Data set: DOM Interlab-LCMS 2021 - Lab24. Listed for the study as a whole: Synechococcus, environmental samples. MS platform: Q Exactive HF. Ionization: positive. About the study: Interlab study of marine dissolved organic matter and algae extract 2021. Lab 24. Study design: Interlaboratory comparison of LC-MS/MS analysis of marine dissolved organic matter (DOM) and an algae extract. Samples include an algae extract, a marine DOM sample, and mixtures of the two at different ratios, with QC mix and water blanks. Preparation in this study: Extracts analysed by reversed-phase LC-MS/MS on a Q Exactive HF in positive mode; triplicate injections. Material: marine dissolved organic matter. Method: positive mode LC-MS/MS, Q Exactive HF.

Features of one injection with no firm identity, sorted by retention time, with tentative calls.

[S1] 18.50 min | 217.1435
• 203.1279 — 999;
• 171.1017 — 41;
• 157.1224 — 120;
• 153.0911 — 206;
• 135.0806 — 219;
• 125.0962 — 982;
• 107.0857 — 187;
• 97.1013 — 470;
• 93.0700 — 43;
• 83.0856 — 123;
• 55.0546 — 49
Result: [M+H]+ of C11H20O4; a weak lead is Dimethyl azelate, COC(=O)CCCCCCCC(=O)OC or something close to it. Likely class: Fatty Acyls.
Fragment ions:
- 55.0546: C4H7+
- 83.0856: C6H11+
- 93.0700: C7H9+
- 97.1013: C7H13+
- 107.0857: C8H11+
- 125.0962: C8H13O+ (loss of C3H8O3)
- 135.0806: C9H11O+ (loss of C2H10O3)
- 153.0911: C9H13O2+ (loss of C2H8O2)
- 157.1224: C9H17O2+ (loss of C2H4O2)
- 171.1017: C9H15O3+ (loss of C2H6O)
- 203.1279: C10H19O4+ (loss of CH2)
Ranked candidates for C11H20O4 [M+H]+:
- 0.48 Dimethyl azelate, COC(=O)CCCCCCCC(=O)OC
- 0.04 10-Methoxy-10-oxodecanoic acid, COC(=O)CCCCCCCCC(=O)O
- 0.48 none of these

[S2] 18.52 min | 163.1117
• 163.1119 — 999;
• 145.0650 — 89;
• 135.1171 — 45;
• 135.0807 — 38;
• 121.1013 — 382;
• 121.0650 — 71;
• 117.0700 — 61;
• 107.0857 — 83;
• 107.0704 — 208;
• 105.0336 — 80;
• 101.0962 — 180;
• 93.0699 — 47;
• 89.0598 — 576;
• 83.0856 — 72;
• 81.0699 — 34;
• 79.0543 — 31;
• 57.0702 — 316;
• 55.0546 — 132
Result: Ion formula C11H15O+; adduct and structure open.
Fragment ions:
- 55.0546: C4H7+
- 57.0702: C4H9+
- 79.0543: C6H7+ (loss of C5H8O)
- 81.0699: C6H9+ (loss of C5H6O)
- 83.0856: C6H11+ (loss of C5H4O)
- 93.0699: C7H9+ (loss of C4H6O)
- 105.0336: C7H5O+ (loss of C4H10)
- 107.0857: C8H11+ (loss of C3H4O)
- 117.0700: C9H9+ (loss of C2H6O)
- 121.0650: C8H9O+ (loss of C3H6)
- 121.1013: C9H13+ (loss of C2H2O)
- 135.0807: C9H11O+ (loss of C2H4)
- 135.1171: C10H15+ (loss of CO)
- 163.1119: C11H15O+ precursor

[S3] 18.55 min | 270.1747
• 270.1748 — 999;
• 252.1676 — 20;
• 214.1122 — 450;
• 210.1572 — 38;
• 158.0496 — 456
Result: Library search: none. Formula: undetermined. Precursor loses C4H8 to 214.1122.

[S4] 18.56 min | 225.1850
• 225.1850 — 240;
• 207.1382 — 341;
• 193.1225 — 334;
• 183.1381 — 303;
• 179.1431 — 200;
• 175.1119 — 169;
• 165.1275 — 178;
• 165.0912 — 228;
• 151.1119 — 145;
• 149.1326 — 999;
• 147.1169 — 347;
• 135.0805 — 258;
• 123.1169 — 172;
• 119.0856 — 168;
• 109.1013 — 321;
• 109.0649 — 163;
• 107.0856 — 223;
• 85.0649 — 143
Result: C14H25O2+; most likely C14H24O2 as [M+H]+. No structure assigned.
Fragment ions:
- 85.0649: C5H9O+
- 107.0856: C8H11+
- 109.0649: C7H9O+
- 109.1013: C8H13+
- 119.0856: C9H11+
- 123.1169: C9H15+
- 147.1169: C11H15+ (loss of C3H10O2)
- 149.1326: C11H17+ (loss of C3H8O2)
- 151.1119: C10H15O+ (loss of C4H10O)
- 165.1275: C11H17O+ (loss of C3H8O)
- 179.1431: C12H19O+ (loss of C2H6O)
- 183.1381: C11H19O2+ (loss of C3H6)
- 225.1850: C14H25O2+ precursor

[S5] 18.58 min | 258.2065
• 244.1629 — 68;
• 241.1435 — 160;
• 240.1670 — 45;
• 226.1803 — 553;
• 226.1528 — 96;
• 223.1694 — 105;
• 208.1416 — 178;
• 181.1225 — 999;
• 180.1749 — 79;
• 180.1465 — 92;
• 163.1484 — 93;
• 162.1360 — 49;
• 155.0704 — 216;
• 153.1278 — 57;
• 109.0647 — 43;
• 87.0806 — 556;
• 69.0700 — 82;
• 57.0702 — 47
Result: Best ion formula, uncertain: C14H28NO3+.
Fragment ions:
- 57.0702: C4H9+
- 69.0700: C5H9+
- 87.0806: C5H11O+
- 109.0647: C7H9O+
- 153.1278: C10H17O+
- 163.1484: C12H19+ (loss of C2H9NO3)
- 180.1749: C12H22N+ (loss of C2H6O3)
- 181.1225: C11H17O2+ (loss of C3H11NO)
- 223.1694: C14H23O2+ (loss of H2O + NH3)
- 226.1803: C13H24NO2+ (loss of CH4O)

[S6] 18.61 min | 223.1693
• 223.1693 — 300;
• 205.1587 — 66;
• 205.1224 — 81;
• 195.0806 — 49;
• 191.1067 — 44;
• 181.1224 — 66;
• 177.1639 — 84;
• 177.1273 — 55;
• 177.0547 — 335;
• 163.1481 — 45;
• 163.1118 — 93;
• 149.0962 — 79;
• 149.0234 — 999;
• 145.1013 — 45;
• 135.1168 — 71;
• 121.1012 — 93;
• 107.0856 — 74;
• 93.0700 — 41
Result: Ion formula C14H23O2+; adduct and structure open. Some main peaks are unassigned, so the spectrum may be mixed.

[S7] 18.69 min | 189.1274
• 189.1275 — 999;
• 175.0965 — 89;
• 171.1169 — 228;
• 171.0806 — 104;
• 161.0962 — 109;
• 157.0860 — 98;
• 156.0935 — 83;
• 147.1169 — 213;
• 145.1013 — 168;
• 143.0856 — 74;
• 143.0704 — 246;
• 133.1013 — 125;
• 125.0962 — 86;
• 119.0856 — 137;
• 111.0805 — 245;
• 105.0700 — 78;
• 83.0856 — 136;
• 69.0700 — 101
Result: Ion formula C13H17O+; adduct and structure open.
Fragment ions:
- 69.0700: C5H9+
- 83.0856: C6H11+
- 105.0700: C8H9+ (loss of C5H8O)
- 111.0805: C7H11O+ (loss of C6H6)
- 119.0856: C9H11+ (loss of C4H6O)
- 125.0962: C8H13O+ (loss of C5H4)
- 133.1013: C10H13+ (loss of C3H4O)
- 143.0856: C11H11+ (loss of C2H6O)
- 145.1013: C11H13+ (loss of C2H4O)
- 147.1169: C11H15+ (loss of C2H2O)
- 156.0935: C12H12+•
- 161.0962: C11H13O+ (loss of C2H4)
- 171.1169: C13H15+ (loss of H2O)
- 189.1275: C13H17O+ precursor

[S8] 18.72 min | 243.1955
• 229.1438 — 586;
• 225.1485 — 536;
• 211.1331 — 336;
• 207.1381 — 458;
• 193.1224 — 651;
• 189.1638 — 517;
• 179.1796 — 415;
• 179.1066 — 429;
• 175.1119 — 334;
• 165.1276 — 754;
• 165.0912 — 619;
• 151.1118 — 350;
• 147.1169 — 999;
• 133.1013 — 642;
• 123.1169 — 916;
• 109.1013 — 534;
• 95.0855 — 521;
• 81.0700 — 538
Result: C14H27O3+; most likely C14H26O3 as [M+H]+. No structure assigned.
Fragment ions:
- 81.0700: C6H9+
- 95.0855: C7H11+
- 109.1013: C8H13+
- 123.1169: C9H15+
- 133.1013: C10H13+
- 147.1169: C11H15+ (loss of C3H12O3)
- 165.1276: C11H17O+ (loss of C3H10O2)
- 179.1796: C13H23+ (loss of CH2O2 + H2O)
- 189.1638: C14H21+ (loss of 3 H2O)

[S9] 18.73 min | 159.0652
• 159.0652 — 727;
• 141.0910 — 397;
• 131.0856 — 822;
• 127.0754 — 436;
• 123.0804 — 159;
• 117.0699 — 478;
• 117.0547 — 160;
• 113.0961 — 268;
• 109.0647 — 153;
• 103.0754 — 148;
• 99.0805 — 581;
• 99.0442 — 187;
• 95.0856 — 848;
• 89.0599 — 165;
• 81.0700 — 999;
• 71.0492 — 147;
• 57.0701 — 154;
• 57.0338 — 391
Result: C7H11O4+; most likely C7H10O4 as [M+H]+. No structure assigned.

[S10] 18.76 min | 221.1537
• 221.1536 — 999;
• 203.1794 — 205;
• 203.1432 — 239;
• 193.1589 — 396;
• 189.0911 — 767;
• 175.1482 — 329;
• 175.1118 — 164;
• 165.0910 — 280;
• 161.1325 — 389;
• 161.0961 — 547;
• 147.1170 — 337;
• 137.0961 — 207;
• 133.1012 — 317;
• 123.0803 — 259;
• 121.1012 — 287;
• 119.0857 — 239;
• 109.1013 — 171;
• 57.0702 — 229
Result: Ion formula C14H21O2+; adduct and structure open.
Fragment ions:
- 57.0702: C4H9+
- 109.1013: C8H13+
- 119.0857: C9H11+
- 121.1012: C9H13+
- 123.0803: C8H11O+ (loss of C6H10O)
- 133.1012: C10H13+ (loss of C4H8O2)
- 137.0961: C9H13O+ (loss of C5H8O)
- 147.1170: C11H15+ (loss of C3H6O2)
- 161.0961: C11H13O+ (loss of C3H8O)
- 161.1325: C12H17+ (loss of C2H4O2)
- 165.0910: C10H13O2+ (loss of C4H8)
- 175.1118: C12H15O+ (loss of C2H6O)
- 175.1482: C13H19+ (loss of CH2O2)
- 193.1589: C13H21O+ (loss of CO)
- 203.1432: C14H19O+ (loss of H2O)
- 221.1536: C14H21O2+ precursor

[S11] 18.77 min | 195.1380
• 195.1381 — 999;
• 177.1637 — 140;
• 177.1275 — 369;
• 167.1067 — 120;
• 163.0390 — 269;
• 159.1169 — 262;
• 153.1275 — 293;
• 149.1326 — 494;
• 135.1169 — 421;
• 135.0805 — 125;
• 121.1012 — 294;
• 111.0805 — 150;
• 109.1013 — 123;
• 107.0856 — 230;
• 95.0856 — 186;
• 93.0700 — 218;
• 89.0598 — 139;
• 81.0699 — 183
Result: C12H19O2+; most likely C12H18O2 as [M+H]+. No structure assigned.
Fragment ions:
- 81.0699: C6H9+
- 93.0700: C7H9+
- 95.0856: C7H11+
- 107.0856: C8H11+ (loss of C4H8O2)
- 109.1013: C8H13+ (loss of C4H6O2)
- 111.0805: C7H11O+ (loss of C5H8O)
- 121.1012: C9H13+ (loss of C3H6O2)
- 135.0805: C9H11O+ (loss of C3H8O)
- 135.1169: C10H15+ (loss of C2H4O2)
- 149.1326: C11H17+ (loss of CH2O2)
- 153.1275: C10H17O+ (loss of C2H2O)
- 159.1169: C12H15+ (loss of 2 H2O)
- 167.1067: C10H15O2+ (loss of C2H4)
- 177.1275: C12H17O+ (loss of H2O)
- 195.1381: C12H19O2+ precursor

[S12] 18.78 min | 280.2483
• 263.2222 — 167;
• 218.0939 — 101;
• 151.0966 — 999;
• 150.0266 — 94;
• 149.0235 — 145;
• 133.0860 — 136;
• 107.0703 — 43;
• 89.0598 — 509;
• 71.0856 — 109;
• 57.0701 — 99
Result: Tentatively 2-[2-(2-octoxyethoxy)ethoxy]ethanol, CCCCCCCCOCCOCCOCCO (C14H30O4, [M+NH4]+). Likely class: Organooxygen compounds.
Fragment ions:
- 57.0701: C4H9+
- 71.0856: C5H11+
- 107.0703: C4H11O3+
- 151.0966: C6H15O4+
- 263.2222: C14H31O4+ (loss of NH3)
Ranked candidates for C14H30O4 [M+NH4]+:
- 0.56 2-[2-(2-octoxyethoxy)ethoxy]ethanol, CCCCCCCCOCCOCCOCCO
- 0.03 2-[2-[2-(2-ethylhexoxy)ethoxy]ethoxy]ethanol, CCCCC(CC)COCCOCCOCCO
- 0.41 none of these

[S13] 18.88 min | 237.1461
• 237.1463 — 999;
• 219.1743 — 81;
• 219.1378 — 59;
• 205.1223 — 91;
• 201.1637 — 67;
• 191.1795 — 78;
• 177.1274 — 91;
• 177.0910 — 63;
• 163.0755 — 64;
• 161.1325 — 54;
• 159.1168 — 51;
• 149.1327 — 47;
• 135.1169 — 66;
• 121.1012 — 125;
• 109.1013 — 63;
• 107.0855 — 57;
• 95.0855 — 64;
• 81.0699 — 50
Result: C12H22NaO3+; most likely C12H22O3 as [M+Na]+. No structure assigned. Another ion of the same compound would help confirm this.
Fragment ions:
- 81.0699: C6H9+
- 95.0855: C7H11+
- 107.0855: C8H11+
- 109.1013: C8H13+
- 121.1012: C9H13+
- 135.1169: C10H15+
- 149.1327: C11H17+ (loss of CH5NaO3)
- 159.1168: C12H15+ (loss of H7NaO3)
- 161.1325: C12H17+ (loss of H5NaO3)
- 177.1274: C12H17O+ (loss of H5NaO2)
- 237.1463: C12H22NaO3+ precursor

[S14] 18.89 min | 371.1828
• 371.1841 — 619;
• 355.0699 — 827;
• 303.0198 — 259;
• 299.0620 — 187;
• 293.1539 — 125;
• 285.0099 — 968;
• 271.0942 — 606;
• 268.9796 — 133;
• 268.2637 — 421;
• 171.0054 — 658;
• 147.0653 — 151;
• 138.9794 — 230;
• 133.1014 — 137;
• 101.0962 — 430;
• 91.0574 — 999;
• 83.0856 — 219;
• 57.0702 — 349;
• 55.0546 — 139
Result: Best ion formula, uncertain: C20H28NaO5+. Some main peaks are unassigned, so the spectrum may be mixed.

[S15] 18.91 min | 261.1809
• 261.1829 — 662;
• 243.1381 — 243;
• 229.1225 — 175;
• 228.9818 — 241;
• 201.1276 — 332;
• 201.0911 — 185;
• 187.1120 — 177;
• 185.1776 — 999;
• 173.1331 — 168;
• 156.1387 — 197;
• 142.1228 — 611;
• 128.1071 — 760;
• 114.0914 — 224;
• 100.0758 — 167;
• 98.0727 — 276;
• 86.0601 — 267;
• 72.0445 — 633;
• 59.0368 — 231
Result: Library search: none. Ranked ion formulas (unconfirmed): C12H25N2O4+, score 0.23. Low-mass fragments fit 156.1387 C9H18NO+, 142.1228 C8H16NO+, 128.1071 C7H14NO+, 114.0914 C6H12NO+, 100.0758 C5H10NO+, 86.0601 C4H8NO+, 72.0445 C3H6NO+.

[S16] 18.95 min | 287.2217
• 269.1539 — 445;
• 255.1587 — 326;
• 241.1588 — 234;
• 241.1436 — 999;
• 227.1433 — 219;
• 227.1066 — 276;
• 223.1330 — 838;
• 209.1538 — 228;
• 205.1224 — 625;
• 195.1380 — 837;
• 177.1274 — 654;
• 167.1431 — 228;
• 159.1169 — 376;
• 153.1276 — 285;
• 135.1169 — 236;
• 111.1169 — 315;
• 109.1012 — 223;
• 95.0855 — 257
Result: Ion formula C16H31O4+; adduct and structure open. This scan alone may not settle the call.

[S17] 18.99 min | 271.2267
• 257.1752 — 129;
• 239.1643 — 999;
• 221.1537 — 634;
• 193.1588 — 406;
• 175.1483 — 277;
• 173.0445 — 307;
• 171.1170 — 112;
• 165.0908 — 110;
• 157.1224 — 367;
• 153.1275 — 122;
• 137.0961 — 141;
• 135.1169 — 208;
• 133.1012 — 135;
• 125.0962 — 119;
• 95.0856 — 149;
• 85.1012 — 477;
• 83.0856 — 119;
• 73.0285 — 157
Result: Best ion formula, uncertain: C16H31O3+. Another ion of the same compound would help confirm this.
Fragment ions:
- 73.0285: C3H5O2+
- 83.0856: C6H11+
- 85.1012: C6H13+
- 95.0856: C7H11+
- 125.0962: C8H13O+
- 133.1012: C10H13+
- 135.1169: C10H15+
- 137.0961: C9H13O+
- 153.1275: C10H17O+
- 157.1224: C9H17O2+
- 175.1483: C13H19+ (loss of C3H12O3)
- 193.1588: C13H21O+ (loss of C3H10O2)

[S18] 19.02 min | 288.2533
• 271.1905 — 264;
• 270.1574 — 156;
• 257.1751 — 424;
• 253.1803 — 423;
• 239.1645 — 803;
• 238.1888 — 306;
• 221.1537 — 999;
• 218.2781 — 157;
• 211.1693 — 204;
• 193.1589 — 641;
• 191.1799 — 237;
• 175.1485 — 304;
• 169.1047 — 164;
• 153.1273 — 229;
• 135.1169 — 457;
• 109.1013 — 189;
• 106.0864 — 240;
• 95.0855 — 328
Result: Best ion formula, uncertain: C16H34NO3+.

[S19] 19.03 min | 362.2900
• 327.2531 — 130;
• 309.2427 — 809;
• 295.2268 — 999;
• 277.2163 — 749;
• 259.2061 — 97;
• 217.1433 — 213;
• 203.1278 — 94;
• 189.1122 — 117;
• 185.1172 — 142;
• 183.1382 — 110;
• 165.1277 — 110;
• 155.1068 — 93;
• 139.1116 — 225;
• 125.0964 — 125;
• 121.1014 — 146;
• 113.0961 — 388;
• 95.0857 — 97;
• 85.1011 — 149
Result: Tentatively the lipid FA 18:1;O3 methyl ester (C19H36O5, [M+NH4]+).
Fragment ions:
- 85.1011: C6H13+
- 95.0857: C7H11+
- 113.0961: C7H13O+
- 121.1014: C9H13+
- 125.0964: C8H13O+
- 139.1116: C9H15O+
- 155.1068: C9H15O2+
- 165.1277: C11H17O+
- 183.1382: C11H19O2+
- 185.1172: C10H17O3+
- 189.1122: C9H17O4+
- 203.1278: C10H19O4+
- 217.1433: C11H21O4+
- 259.2061: C18H27O+
- 277.2163: C18H29O2+ (loss of CH11NO3)
- 295.2268: C18H31O3+ (loss of CH9NO2)
- 309.2427: C19H33O3+ (loss of 2 H2O + NH3)
- 327.2531: C19H35O4+ (loss of H2O + NH3)

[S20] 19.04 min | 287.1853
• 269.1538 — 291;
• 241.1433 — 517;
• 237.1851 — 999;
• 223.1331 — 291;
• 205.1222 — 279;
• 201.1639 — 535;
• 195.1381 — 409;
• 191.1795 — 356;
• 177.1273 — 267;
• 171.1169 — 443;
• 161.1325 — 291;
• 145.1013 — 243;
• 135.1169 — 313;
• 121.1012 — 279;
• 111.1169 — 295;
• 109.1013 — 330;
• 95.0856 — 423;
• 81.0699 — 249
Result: C15H27O5+; most likely C15H26O5 as [M+H]+. No structure assigned.
Fragment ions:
- 81.0699: C6H9+
- 95.0856: C7H11+
- 109.1013: C8H13+
- 111.1169: C8H15+
- 121.1012: C9H13+
- 135.1169: C10H15+
- 145.1013: C11H13+
- 161.1325: C12H17+
- 171.1169: C13H15+
- 177.1273: C12H17O+
- 191.1795: C14H23+ (loss of CH4O5)
- 195.1381: C12H19O2+ (loss of C3H8O3)
- 205.1222: C13H17O2+ (loss of C2H10O3)
- 223.1331: C13H19O3+ (loss of C2H8O2)
- 241.1433: C13H21O4+ (loss of C2H6O)

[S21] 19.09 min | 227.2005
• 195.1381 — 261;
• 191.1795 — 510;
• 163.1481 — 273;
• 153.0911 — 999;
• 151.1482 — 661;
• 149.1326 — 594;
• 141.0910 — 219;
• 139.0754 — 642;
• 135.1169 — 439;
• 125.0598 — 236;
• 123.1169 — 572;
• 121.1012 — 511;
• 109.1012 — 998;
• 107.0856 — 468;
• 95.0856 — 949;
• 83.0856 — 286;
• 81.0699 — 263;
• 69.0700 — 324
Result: C14H27O2+; most likely C14H26O2 as [M+H]+. No structure assigned.
Fragment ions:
- 69.0700: C5H9+
- 81.0699: C6H9+
- 83.0856: C6H11+
- 95.0856: C7H11+
- 107.0856: C8H11+
- 109.1012: C8H13+
- 121.1012: C9H13+
- 123.1169: C9H15+
- 141.0910: C8H13O2+ (loss of C6H14)
- 149.1326: C11H17+ (loss of C3H10O2)
- 151.1482: C11H19+ (loss of C3H8O2)
- 163.1481: C12H19+ (loss of C2H8O2)
- 191.1795: C14H23+ (loss of 2 H2O)

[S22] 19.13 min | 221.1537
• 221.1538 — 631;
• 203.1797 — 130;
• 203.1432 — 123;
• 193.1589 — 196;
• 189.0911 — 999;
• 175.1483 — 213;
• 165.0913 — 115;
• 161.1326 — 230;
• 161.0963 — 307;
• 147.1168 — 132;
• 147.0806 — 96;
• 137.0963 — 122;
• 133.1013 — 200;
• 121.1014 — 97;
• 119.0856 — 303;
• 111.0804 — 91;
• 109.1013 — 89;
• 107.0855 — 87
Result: Ion formula C14H21O2+; adduct and structure open.
Fragment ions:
- 107.0855: C8H11+
- 109.1013: C8H13+
- 111.0804: C7H11O+
- 119.0856: C9H11+
- 121.1014: C9H13+
- 133.1013: C10H13+ (loss of C4H8O2)
- 137.0963: C9H13O+ (loss of C5H8O)
- 147.0806: C10H11O+ (loss of C4H10O)
- 147.1168: C11H15+ (loss of C3H6O2)
- 161.0963: C11H13O+ (loss of C3H8O)
- 161.1326: C12H17+ (loss of C2H4O2)
- 165.0913: C10H13O2+ (loss of C4H8)
- 175.1483: C13H19+ (loss of CH2O2)
- 193.1589: C13H21O+ (loss of CO)
- 203.1432: C14H19O+ (loss of H2O)
- 221.1538: C14H21O2+ precursor

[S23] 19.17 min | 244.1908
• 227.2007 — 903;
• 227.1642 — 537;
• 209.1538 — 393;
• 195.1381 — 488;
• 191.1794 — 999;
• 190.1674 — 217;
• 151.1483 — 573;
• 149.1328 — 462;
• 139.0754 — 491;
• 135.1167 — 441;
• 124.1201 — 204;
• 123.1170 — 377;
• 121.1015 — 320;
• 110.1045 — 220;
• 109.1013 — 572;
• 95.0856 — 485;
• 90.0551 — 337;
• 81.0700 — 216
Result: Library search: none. Formula: undetermined. Precursor loses NH3 to 227.1642, H2O + NH3 to 209.1538. Low-mass fragments fit 151.1483 C11H19+, 123.1170 C9H15+, 109.1013 C8H13+, 95.0856 C7H11+, 90.0551 C3H8NO2+, 81.0700 C6H9+.

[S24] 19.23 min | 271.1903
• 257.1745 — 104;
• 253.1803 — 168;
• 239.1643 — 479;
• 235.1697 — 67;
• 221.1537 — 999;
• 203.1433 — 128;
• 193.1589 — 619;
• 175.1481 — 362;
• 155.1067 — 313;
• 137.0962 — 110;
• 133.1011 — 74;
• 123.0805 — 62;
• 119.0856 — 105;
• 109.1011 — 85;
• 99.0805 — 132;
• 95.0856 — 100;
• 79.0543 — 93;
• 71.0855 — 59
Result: Tentatively the lipid FA 14:2;O2 methyl ester (C15H26O4, [M+H]+).
Fragment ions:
- 71.0855: C5H11+
- 79.0543: C6H7+
- 95.0856: C7H11+
- 99.0805: C6H11O+
- 109.1011: C8H13+
- 119.0856: C9H11+
- 123.0805: C8H11O+
- 133.1011: C10H13+
- 137.0962: C9H13O+
- 155.1067: C9H15O2+
- 175.1481: C13H19+ (loss of C2H8O4)
- 193.1589: C13H21O+ (loss of C2H6O3)
- 203.1433: C14H19O+ (loss of CH8O3)
- 221.1537: C14H21O2+ (loss of CH6O2)
- 235.1697: C15H23O2+ (loss of 2 H2O)
- 239.1643: C14H23O3+ (loss of CH4O)
- 253.1803: C15H25O3+ (loss of H2O)
- 257.1745: C14H25O4+ (loss of CH2)

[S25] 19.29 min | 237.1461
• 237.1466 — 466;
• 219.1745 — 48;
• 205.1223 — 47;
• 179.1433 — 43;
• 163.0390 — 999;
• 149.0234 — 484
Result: Ion formula C12H22NaO3+; adduct and structure open. Another ion of the same compound would help confirm this. Some main peaks are unassigned, so the spectrum may be mixed.
